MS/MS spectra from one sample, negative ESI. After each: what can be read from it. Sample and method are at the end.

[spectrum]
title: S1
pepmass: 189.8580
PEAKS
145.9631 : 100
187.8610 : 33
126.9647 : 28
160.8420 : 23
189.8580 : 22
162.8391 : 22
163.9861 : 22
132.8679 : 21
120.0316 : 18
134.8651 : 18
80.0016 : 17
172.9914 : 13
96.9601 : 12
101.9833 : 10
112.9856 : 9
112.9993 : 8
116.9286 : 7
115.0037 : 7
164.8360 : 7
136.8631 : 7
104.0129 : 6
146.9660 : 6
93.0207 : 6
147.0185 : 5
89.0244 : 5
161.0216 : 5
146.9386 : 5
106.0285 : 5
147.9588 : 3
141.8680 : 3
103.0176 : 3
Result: Likely inorganic or metal-containing ion. Confidence 0.65.

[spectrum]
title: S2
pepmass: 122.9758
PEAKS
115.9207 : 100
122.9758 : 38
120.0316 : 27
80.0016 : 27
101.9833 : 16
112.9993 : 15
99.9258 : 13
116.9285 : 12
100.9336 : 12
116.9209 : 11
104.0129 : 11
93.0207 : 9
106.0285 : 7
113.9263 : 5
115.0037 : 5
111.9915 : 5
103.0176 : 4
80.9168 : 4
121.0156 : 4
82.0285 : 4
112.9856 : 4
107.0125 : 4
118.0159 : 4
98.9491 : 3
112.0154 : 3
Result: The ion is C2H3O4S-. A better scan would help confirm this. Much of the strong signal is not assigned to this ion.

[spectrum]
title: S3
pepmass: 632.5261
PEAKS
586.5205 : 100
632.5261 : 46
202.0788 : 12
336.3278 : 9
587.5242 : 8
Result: Ion formula probably C39H70NO5-. Confidence 0.74.
Assigned peaks: m/z 336.3278 C22H42NO-; m/z 586.5205 C38H68NO3- (CH2O2 lost); m/z 632.5261 precursor

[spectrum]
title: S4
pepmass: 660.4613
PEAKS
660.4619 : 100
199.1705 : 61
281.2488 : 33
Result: Ion C35H67NO8P-, likely [M-H]- of C35H68NO8P; structure open. Likely class: Glycerophospholipids. Confidence 0.99.
Assigned peaks: m/z 199.1705 C12H23O2-; m/z 281.2488 C18H33O2-; m/z 660.4619 precursor

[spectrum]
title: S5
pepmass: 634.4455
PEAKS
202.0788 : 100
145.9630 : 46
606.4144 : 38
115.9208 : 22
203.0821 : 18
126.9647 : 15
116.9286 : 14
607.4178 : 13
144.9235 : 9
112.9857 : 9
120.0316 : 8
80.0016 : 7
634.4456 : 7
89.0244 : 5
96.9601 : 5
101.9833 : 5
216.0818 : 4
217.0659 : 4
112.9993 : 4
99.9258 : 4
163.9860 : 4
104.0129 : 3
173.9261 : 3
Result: Ion C33H65NO8P-, likely [M-H]- of C33H66NO8P; structure open. Likely class: Glycerophospholipids. A better scan would help confirm this. Confidence 0.93.
Ranked candidates for C33H66NO8P [M-H]-: 5% CCCCCCCCCCCCCC(=O)OC(COC(=O)CCCCCCCCCCC)COP(=O)(O)OCCN(C)C (in silico); 4% CCCCCCCCCCCCCC(=O)OCC(COP(=O)(O)OCCN(C)C)OC(=O)CCCCCCCCCCC (in silico); 91% not listed
Assigned peaks: m/z 89.0244 C3H5O3-; m/z 101.9833 C2NO4-; m/z 216.0818 C16H10N-; m/z 217.0659 C16H9O-; m/z 606.4144 C31H61NO8P- (C2H4 lost); m/z 634.4456 precursor

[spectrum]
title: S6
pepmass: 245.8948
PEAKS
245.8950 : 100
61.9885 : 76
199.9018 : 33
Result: Likely inorganic or metal-containing ion. A better scan would help confirm this. Confidence 0.78.

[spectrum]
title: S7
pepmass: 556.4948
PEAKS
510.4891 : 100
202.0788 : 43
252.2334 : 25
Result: The ion is C33H66NO5-. Likely class: Sphingolipids. Confidence 0.97.
Assigned peaks: m/z 252.2334 C16H30NO-; m/z 510.4891 C32H64NO3- (CH2O2 lost)

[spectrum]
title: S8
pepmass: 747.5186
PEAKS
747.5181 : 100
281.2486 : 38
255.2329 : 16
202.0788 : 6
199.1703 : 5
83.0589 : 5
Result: Ion C40H76O10P-, likely [M-H]- of C40H77O10P; structure open. Likely class: Glycerophospholipids. Confidence 0.94.
Assigned peaks: m/z 199.1703 C12H23O2-; m/z 255.2329 C16H31O2-; m/z 281.2486 C18H33O2-; m/z 747.5181 precursor

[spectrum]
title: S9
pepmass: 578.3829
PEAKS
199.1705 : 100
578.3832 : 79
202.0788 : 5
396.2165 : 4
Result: Likely the lipid PE 24:0 (C29H58NO8P, [M-H]-). Confidence 0.77.
Assigned peaks: m/z 199.1705 C12H23O2-; m/z 578.3832 precursor

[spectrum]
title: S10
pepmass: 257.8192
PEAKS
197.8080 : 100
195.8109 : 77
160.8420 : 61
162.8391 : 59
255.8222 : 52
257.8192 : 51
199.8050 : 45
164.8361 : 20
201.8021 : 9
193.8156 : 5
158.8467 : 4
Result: Likely inorganic or metal-containing ion. Confidence 0.80.

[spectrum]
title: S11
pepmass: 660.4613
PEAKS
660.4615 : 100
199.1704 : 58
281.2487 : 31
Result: Ion C35H67NO8P-, likely [M-H]- of C35H68NO8P; structure open. Likely class: Glycerophospholipids. Confidence 0.99.
Assigned peaks: m/z 199.1704 C12H23O2-; m/z 281.2487 C18H33O2-; m/z 660.4615 precursor
